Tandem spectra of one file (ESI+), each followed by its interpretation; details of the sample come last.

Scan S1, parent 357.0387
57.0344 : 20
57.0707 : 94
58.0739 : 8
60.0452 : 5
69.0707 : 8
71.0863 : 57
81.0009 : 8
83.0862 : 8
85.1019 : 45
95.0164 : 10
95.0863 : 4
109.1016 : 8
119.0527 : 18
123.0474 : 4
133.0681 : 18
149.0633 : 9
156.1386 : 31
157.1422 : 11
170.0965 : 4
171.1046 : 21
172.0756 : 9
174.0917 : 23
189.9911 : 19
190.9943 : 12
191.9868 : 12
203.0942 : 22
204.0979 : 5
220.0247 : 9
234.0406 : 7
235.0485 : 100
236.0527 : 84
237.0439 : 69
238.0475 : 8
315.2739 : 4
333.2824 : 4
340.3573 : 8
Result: Fragments with one fitting formula: 109.1016 C8H13+, 85.1019 C6H13+, 83.0862 C6H11+, 71.0863 C5H11+, 69.0707 C5H9+, 57.0707 C4H9+, 57.0344 C3H5O+. Retention 33.7 min.

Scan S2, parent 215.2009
53.0394 : 10 C4H5+
55.0550 : 11 C4H7+
57.0708 : 67 C4H9+
58.0740 : 8
67.0551 : 12 C5H7+
69.0707 : 78 C5H9+
71.0499 : 10 C4H7O+
71.0863 : 55 C5H11+
81.0707 : 34 C6H9+
83.0863 : 46 C6H11+
85.1020 : 20 C6H13+
95.0498 : 21
95.0862 : 89 C7H11+
97.0653 : 10 C6H9O+
97.1018 : 45 C7H13+
105.0452 : 7
109.1017 : 86 C8H13+
113.0968 : 14 C7H13O+
121.0289 : 43
123.0809 : 11
123.1173 : 48
127.1122 : 62 C8H15O+
133.1035 : 8
137.1324 : 12 C10H17+
139.0516 : 8
141.0007 : 100
142.0043 : 49
142.9965 : 32
145.1016 : 13
158.0272 : 54
159.0309 : 36
159.1171 : 7
160.0229 : 14
179.1796 : 11 C13H23+
188.0712 : 10
215.2006 : 7 C13H27O2+ precursor
Result: Ion C13H27O2+, likely [M+H]+ of C13H26O2; structure open. Retention 33.7 min.

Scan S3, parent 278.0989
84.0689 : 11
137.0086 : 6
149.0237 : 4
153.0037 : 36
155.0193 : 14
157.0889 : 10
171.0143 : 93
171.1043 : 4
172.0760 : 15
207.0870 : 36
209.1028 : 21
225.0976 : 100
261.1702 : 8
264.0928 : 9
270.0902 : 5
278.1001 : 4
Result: Formula candidates: C15H14F2NO2+, score 0.20. Retention 33.7 min.

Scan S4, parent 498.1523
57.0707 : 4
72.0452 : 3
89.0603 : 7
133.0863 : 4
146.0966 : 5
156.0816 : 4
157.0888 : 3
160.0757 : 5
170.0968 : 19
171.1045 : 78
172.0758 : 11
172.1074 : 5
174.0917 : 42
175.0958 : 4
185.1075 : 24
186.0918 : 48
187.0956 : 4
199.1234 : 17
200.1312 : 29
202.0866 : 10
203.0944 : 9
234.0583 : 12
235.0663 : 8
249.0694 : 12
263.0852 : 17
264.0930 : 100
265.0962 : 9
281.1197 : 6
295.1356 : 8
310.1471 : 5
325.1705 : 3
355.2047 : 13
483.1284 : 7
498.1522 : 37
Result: Fragments with one fitting formula: 146.0966 C10H12N+, 89.0603 C4H9O2+. Retention 33.7 min.

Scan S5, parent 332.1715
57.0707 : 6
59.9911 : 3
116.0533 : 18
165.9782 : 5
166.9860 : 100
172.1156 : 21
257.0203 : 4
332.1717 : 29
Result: Formula candidates: C16H30NO2S2+, score 0.74. If right, neutral C16H29NO2S2, [M+H]+. If C16H30NO2S2+: fragment formulas: 172.1156 C9H18NS+, 116.0533 C5H10NS+, 57.0707 C4H9+. Retention 33.7 min.

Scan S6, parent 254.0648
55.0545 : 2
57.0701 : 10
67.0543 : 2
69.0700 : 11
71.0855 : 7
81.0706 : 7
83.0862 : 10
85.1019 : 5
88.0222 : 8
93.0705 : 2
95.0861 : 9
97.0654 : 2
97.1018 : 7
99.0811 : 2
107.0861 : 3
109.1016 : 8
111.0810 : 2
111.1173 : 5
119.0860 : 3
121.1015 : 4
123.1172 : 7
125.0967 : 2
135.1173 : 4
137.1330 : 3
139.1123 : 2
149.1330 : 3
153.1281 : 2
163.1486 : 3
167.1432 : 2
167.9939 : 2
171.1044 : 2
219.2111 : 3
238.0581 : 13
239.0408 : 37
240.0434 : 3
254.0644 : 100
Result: Fragments with one fitting formula: 111.0810 C7H11O+, 97.0654 C6H9O+, 95.0861 C7H11+, 81.0706 C6H9+, 71.0855 C5H11+, 69.0700 C5H9+, 67.0543 C5H7+, 57.0701 C4H9+. Retention 33.7 min.

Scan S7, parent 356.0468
57.0707 : 20 C4H9+
71.0863 : 5 C5H11+
85.1018 : 3
156.1385 : 10
160.0758 : 4
171.1044 : 8
172.1076 : 4
174.0916 : 8
175.0958 : 6
189.9909 : 21 C6H5ClNO4+
190.9940 : 5
203.0943 : 16 C12H13NO2+•
204.0978 : 12
220.0252 : 7
234.0407 : 10 C8H11ClN2O4+•
235.0486 : 100 C8H12ClN2O4+
236.0520 : 31
237.0440 : 14 C11H10ClN2O2+
Result: Best ion formula, uncertain: C14H15ClN3O4S+. Retention 33.7 min.

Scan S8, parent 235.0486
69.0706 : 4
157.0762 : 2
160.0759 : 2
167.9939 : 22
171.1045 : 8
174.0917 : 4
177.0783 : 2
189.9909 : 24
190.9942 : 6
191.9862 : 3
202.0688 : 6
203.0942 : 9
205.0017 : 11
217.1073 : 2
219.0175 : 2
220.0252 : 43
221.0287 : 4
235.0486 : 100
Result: Mass differences fit C2H7N to 189.9909. Fragments with one fitting formula: 69.0706 C5H9+. Retention 33.7 min.

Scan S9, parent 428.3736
57.0707 : 5 C4H9+
69.0706 : 3
71.0863 : 4 C5H11+
81.0705 : 5 C6H9+
83.0863 : 4
95.0862 : 4
98.9848 : 12
109.1014 : 4 C8H13+
121.1013 : 4
123.1173 : 3
169.0351 : 6
172.9428 : 5
311.2948 : 100 C20H39O2+
312.2982 : 17
324.3268 : 13 C21H42NO+
325.3296 : 8
428.3731 : 6 C25H50NO4+ precursor
Result: Best ion formula, uncertain: C25H50NO4+. Retention 33.7 min.

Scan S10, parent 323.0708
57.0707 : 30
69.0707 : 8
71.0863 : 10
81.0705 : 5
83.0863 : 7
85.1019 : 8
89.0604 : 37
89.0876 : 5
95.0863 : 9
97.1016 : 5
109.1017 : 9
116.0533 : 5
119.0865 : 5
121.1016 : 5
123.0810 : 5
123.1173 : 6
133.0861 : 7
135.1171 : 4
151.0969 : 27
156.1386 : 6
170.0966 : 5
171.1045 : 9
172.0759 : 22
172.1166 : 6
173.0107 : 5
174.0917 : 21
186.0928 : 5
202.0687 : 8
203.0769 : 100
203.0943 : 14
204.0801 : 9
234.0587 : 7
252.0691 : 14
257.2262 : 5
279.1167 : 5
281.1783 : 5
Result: Fragments with one fitting formula: 121.1016 C9H13+, 119.0865 C9H11+, 109.1017 C8H13+, 97.1016 C7H13+, 95.0863 C7H11+, 89.0604 C4H9O2+, 85.1019 C6H13+, 83.0863 C6H11+, 81.0705 C6H9+, 71.0863 C5H11+, 69.0707 C5H9+, 57.0707 C4H9+. Possible markers: 89.0604 (polyethylene glycol unit). Formula candidates: C14H15N2O5S+, score 0.23. Retention 33.8 min.

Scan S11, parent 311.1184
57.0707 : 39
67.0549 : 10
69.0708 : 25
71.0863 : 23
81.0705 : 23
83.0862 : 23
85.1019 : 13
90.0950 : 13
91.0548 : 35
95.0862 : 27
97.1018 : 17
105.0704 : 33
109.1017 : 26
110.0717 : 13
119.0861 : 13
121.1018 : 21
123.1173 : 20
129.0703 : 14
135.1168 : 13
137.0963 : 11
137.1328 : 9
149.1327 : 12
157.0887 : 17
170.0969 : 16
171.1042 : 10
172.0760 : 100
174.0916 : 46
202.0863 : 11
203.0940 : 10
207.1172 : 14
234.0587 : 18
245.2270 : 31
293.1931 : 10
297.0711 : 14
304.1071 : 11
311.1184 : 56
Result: Formula candidates: C21H15N2O+, score 0.56. If right, neutral C21H14N2O, [M+H]+. If C21H15N2O+: fragments: 172.0760 C11H10NO+, 129.0703 C10H9+, 91.0548 C7H7+, 67.0549 C5H7+. Retention 33.8 min.

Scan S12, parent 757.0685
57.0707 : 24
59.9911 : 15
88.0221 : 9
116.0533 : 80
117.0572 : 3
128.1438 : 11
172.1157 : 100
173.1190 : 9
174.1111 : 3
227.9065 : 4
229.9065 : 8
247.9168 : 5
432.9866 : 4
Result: Fragments with one fitting formula: 128.1438 C8H18N+, 57.0707 C4H9+. Retention 33.8 min.

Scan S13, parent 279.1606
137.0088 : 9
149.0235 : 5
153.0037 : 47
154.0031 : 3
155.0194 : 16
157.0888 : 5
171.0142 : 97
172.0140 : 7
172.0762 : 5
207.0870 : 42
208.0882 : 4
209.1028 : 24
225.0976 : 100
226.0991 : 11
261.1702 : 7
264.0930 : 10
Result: Ion formula C16H23O4+; adduct and structure open. Much of the strong signal is not assigned to this ion. Retention 33.8 min.

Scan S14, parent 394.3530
57.0708 : 31 C4H9+
58.0742 : 4
69.0707 : 3
71.0863 : 24 C5H11+
73.0655 : 3
83.0863 : 4
85.1019 : 23 C6H13+
86.1053 : 4
89.0604 : 100
90.0637 : 12
95.0861 : 3
97.1018 : 4
107.0709 : 4
109.1015 : 3
121.1017 : 3
123.0809 : 11 C8H11O+
133.0863 : 38
134.0897 : 6
151.0966 : 3
167.0527 : 6
171.1046 : 3
174.0917 : 5
177.1126 : 4
195.1231 : 8 C8H19O5+
197.0604 : 7
202.0692 : 6
203.0953 : 5
225.0550 : 13
252.0692 : 18
297.2104 : 4
315.2210 : 18
377.1676 : 14
377.2627 : 6
Result: Ion C21H48NO5+, likely [M+NH4]+ of C21H44O5; structure open. Likely class: Organooxygen compounds. Retention 33.8 min.
Candidates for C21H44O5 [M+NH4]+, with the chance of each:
- 2-[2-[2-(2-tridecoxyethoxy)ethoxy]ethoxy]ethanol, CCCCCCCCCCCCCOCCOCCOCCOCCO 38%
- 2-[2-[2-[2-(11-methyldodecoxy)ethoxy]ethoxy]ethoxy]ethanol, CC(C)CCCCCCCCCCOCCOCCOCCOCCO 4%
- 1-[2-[2-[2-(2-hexoxyethoxy)ethoxy]ethoxy]ethoxy]heptane, CCCCCCCOCCOCCOCCOCCOCCCCCC 4%
- 1-[2-[2-[2-(2-pentoxyethoxy)ethoxy]ethoxy]ethoxy]octane, CCCCCCCCOCCOCCOCCOCCOCCCCC 4%
- other 50%

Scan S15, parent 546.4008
57.0707 : 22 C4H9+
69.0706 : 3
71.0863 : 46 C5H11+
85.1019 : 28 C6H13+
87.0448 : 9 C4H7O2+
89.0604 : 100
95.0860 : 5 C7H11+
121.0652 : 27 C8H9O+
133.0862 : 52
135.0807 : 4 C9H11O+
147.0804 : 7 C10H11O+
149.0963 : 4 C10H13O+
165.0914 : 19 C10H13O2+
174.0916 : 3
177.1123 : 8
209.1181 : 6 C12H17O3+
247.2061 : 27 C17H27O+
248.2095 : 4
291.2322 : 28 C19H31O2+
292.2351 : 3
Result: Tentatively CCCCCCCCCc1ccc(OCCOCCOCCOCCOCCOCCOCCO)cc1 or a related isomer (C29H52O8, [M+NH4]+). Likely class: Phenol ethers. Retention 33.8 min.
Candidates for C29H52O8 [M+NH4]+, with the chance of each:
- CCCCCCCCCc1ccc(OCCOCCOCCOCCOCCOCCOCCO)cc1 31%
- CCCCCCC(C)(C)c1ccc(OCCOCCOCCOCCOCCOCCOCCO)cc1 6%
- CCC(C)CCC(CC)c1ccc(OCCOCCOCCOCCOCCOCCOCCO)cc1 5%
- CC(C)CCCCCCc1ccc(OCCOCCOCCOCCOCCOCCOCCO)cc1 3%
- other 55%

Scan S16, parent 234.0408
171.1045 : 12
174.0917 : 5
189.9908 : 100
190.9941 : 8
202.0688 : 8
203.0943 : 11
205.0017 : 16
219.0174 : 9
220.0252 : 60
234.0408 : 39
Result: Formula candidates: C12H12NS2+, score 0.88; C11H8NO5+, score 0.12. If right, neutral C12H11NS2, [M+H]+. If C12H12NS2+: assigned ions: 220.0252 C11H10NS2+, 202.0688 C12H12NS+. Retention 33.8 min.

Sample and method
Source given for the study: environmental samples
This injection: method: amino acid targeted analysis; material: fracking fluid
Dataset: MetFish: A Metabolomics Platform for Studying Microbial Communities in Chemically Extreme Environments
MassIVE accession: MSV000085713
